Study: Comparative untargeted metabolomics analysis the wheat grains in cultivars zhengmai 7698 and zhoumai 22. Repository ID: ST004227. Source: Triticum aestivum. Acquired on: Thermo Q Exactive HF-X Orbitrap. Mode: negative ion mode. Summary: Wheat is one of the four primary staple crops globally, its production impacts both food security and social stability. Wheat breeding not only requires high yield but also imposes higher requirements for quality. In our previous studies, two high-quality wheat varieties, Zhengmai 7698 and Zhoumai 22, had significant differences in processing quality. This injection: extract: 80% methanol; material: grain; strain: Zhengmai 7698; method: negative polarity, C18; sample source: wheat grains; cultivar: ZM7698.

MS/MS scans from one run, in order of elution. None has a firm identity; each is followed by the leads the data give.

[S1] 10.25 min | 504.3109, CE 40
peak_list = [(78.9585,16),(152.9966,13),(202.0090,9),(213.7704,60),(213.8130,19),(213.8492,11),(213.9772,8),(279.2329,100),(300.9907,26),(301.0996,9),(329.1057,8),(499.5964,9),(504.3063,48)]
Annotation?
Tentative composition C25H47NO7P-. This ion alone may not settle the call. The spectrum may be mixed.

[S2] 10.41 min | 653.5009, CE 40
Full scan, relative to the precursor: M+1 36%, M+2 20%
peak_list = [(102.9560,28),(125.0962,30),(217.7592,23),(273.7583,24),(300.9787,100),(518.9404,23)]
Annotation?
Reads as inorganic or metal-containing ion.

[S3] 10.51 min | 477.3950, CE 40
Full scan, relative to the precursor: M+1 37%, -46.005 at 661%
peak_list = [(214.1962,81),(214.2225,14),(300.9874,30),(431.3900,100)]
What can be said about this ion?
Tentative composition C30H53O4-. Some main peaks are unassigned, so the spectrum may be mixed.

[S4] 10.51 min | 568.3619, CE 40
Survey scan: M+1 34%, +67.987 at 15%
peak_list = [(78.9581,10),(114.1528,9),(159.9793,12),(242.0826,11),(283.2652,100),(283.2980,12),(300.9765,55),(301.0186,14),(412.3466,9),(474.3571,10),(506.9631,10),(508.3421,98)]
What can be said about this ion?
Ion formula C27H55NO9P-; adduct and structure open. A better scan would help confirm this.

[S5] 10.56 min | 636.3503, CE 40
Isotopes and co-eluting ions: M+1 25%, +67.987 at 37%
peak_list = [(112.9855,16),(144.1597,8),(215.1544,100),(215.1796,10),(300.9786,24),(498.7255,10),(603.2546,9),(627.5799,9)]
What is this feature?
Tentative composition C28H56NNaO11P-. This ion alone may not settle the call.

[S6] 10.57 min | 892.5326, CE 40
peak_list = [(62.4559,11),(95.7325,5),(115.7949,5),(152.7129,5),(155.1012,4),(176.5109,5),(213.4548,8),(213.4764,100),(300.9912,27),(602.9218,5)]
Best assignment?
Tentative composition C46H80NNaO12P-. This ion alone may not settle the call. Some main peaks are unassigned, so the spectrum may be mixed. The spectrum may be mixed.

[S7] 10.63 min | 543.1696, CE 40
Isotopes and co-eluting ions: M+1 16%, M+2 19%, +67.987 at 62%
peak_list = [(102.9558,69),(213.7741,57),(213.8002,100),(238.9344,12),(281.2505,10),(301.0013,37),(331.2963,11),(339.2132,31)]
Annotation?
Tentative composition C28H31O9S-. Some main peaks are unassigned, so the spectrum may be mixed.

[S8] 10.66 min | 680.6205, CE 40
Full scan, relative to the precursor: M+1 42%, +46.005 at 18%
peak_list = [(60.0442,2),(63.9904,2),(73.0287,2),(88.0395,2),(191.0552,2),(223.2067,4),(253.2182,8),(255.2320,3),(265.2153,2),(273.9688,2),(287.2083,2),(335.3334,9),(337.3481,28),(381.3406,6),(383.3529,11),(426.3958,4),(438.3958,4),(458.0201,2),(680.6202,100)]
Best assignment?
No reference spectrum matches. No formula scored well.

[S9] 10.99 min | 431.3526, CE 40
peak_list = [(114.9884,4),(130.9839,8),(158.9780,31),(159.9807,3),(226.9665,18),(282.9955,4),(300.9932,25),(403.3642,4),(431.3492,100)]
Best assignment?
Tentative composition C28H47O3-. This ion alone may not settle the call. The spectrum may be mixed.

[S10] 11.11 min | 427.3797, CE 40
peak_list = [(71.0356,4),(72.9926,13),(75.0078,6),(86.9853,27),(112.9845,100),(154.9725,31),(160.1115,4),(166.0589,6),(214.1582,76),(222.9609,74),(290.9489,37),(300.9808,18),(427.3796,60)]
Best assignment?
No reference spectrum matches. No formula scored well. The spectrum may be mixed.

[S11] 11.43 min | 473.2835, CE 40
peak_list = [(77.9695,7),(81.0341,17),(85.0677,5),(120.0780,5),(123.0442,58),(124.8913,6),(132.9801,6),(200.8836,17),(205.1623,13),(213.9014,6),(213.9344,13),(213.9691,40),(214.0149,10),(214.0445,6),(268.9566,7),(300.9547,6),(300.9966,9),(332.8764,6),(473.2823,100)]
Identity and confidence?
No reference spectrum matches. No formula scored well. The spectrum may be mixed.

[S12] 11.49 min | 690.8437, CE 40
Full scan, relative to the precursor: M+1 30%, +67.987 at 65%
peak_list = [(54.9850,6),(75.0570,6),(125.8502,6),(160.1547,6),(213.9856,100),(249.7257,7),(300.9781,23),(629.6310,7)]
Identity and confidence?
Reads as inorganic or metal-containing ion.

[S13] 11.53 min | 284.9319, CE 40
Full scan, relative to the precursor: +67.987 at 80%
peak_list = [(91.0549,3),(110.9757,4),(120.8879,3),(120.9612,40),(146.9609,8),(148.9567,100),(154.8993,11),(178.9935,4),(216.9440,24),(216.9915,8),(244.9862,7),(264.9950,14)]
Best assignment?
Reads as inorganic or metal-containing ion.

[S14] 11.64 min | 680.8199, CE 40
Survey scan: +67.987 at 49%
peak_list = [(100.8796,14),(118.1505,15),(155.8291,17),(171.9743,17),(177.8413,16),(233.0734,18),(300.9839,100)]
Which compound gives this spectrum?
Reads as inorganic or metal-containing ion.

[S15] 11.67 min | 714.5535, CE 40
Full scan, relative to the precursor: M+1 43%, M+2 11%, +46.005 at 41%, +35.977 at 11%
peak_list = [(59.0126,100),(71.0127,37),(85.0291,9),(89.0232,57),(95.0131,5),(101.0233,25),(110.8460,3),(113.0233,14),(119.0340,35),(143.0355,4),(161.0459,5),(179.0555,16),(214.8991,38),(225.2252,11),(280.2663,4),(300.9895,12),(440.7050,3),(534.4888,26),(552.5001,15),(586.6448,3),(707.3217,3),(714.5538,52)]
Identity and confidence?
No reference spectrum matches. No formula scored well.
